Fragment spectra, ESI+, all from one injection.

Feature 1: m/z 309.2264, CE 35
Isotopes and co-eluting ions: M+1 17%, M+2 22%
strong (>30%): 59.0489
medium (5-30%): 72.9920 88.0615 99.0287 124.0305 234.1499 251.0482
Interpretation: Composition C15H33O6+; not identified further. A better scan would help confirm this. Estimated probability 0.94. RT = 656 s.
Possible structures for C15H32O6 [M+H]+ (probability): PPG (5), CC(O)COC(C)COC(C)COC(C)COC(C)CO 42%; CC(O)COCC(C)OC(C)COCC(C)OC(C)CO 3%; CC(O)COC(C)COCC(C)OCC(C)OCC(C)O 3%; something else 52%
Peaks: 59.0489 C3H7O+; 72.9920 C2HO3+

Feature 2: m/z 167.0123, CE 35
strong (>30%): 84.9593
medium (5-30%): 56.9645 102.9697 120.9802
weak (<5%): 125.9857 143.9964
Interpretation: Likely calcium adduct ion: CaC5H7N2O2+. Estimated probability 0.75. RT = 654 s

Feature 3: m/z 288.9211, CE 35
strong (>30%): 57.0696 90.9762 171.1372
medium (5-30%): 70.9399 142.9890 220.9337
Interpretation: No confident formula. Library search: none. RT = 654 s

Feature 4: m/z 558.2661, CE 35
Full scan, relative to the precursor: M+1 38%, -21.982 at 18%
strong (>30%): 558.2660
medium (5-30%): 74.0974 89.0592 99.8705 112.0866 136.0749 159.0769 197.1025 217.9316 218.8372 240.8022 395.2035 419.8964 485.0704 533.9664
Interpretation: Composition C26H36N7O7+; not identified further. A better scan would help confirm this. RT = 653 s

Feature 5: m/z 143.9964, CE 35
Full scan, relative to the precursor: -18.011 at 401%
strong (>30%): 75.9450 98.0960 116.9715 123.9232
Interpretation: Reads as inorganic or metal-containing ion. Estimated probability 0.65. RT = 655 s

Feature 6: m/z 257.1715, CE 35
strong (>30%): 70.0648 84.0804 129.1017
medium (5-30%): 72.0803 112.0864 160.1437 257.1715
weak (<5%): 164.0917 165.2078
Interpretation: No confident formula. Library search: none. The spectrum may be mixed. RT = 652 s

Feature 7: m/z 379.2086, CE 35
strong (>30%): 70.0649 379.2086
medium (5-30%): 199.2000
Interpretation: Tentatively Arg-Gly-Phe, NC(N)=NCCCC(N)C(=O)NCC(=O)NC(Cc1ccccc1)C(=O)O or a related isomer (C17H26N6O4, [M+H]+). A better scan would help confirm this. Estimated probability 0.52. RT = 653 s.
Possible structures for C17H26N6O4 [M+H]+ (probability): Arg-Gly-Phe, NC(N)=NCCCC(N)C(=O)NCC(=O)NC(Cc1ccccc1)C(=O)O 52%; something else 48%
Peaks: 70.0649 C4H8N+; 379.2086 precursor

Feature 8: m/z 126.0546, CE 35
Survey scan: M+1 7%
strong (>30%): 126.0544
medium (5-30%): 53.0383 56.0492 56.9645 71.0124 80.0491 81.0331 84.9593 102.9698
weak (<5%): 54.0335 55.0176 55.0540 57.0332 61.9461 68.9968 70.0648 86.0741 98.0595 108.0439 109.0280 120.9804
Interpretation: Ion C6H8NO2+, likely [M+H]+ of C6H7NO2; structure open. RT = 655 s

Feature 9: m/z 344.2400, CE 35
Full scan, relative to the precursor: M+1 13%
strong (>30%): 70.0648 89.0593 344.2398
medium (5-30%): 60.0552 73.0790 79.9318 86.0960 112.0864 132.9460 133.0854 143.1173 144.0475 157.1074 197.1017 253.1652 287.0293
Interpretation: No confident formula. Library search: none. RT = 653 s

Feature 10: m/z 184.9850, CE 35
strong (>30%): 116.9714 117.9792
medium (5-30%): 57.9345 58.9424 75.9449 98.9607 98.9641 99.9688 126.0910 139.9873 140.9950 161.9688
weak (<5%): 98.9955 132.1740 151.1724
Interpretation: Reads as inorganic or metal-containing ion. Estimated probability 0.80. RT = 656 s

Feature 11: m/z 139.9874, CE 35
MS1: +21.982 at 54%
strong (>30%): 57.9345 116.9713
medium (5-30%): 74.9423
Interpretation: Reads as inorganic or metal-containing ion. A better scan would help confirm this. Estimated probability 0.78. RT = 654 s

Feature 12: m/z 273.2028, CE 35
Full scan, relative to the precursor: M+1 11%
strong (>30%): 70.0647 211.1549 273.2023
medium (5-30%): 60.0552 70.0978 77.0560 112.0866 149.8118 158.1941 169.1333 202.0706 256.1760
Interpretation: Ion C11H25N6O2+, likely [M+H]+ of C11H24N6O2; structure open. Class: Carboxylic acids and derivatives. A better scan would help confirm this. Estimated probability 0.79. RT = 656 s.
Peaks: 70.0647 C4H8N+; 112.0866 C5H10N3+; 169.1333 C9H17N2O+; 211.1549 C10H19N4O+ (CH6N2O lost); 256.1760 C11H22N5O2+ (NH3 lost); 273.2023 precursor

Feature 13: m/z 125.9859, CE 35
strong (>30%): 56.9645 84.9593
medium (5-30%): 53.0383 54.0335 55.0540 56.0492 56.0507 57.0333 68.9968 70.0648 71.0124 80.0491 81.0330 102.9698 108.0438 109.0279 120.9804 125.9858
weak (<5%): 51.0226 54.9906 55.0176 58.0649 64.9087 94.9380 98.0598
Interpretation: Likely calcium adduct ion: CaC3H4NO2+. Estimated probability 0.65. The spectrum may be mixed. RT = 654 s

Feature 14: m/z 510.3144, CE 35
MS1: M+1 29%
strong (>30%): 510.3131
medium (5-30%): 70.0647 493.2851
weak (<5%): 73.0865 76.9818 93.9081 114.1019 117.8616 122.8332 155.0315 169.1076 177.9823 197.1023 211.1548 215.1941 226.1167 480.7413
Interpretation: No confident formula. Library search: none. RT = 656 s

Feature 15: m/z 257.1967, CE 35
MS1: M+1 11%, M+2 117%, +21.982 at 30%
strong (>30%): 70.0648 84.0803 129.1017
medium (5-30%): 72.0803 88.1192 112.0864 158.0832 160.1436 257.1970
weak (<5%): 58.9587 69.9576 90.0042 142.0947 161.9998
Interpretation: Ion C12H25N4O2+, likely [M+H]+ of C12H24N4O2; structure open. Class: Carboxylic acids and derivatives. Estimated probability 0.88. RT = 656 s.
Possible structures for C12H24N4O2 [M+H]+ (probability): CNC(=O)C(CCCCN)NC(=O)C1CCCN1 (in silico) 16%; something else 84%
Peaks: 70.0648 C4H8N+; 72.0803 C4H10N+; 84.0803 C5H10N+; 112.0864 C5H10N3+; 129.1017 C6H13N2O+; 160.1436 C7H18N3O+ (C5H7NO lost); 257.1970 precursor

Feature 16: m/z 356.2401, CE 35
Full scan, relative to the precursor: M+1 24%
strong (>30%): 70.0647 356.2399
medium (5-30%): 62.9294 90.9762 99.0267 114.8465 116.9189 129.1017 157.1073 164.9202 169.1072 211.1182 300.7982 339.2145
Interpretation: No confident formula. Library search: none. RT = 653 s

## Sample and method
Organism or sample type: Homo sapiens
Mass spectrometer: Obitrap ID-X Tribrid
Clinical group: deceased body donor
Material: tibial bone
Decomposition stage: Skeletonised
Method: HILIC, positive ESI, metabolomics
Time: 834 days post-mortem
Project: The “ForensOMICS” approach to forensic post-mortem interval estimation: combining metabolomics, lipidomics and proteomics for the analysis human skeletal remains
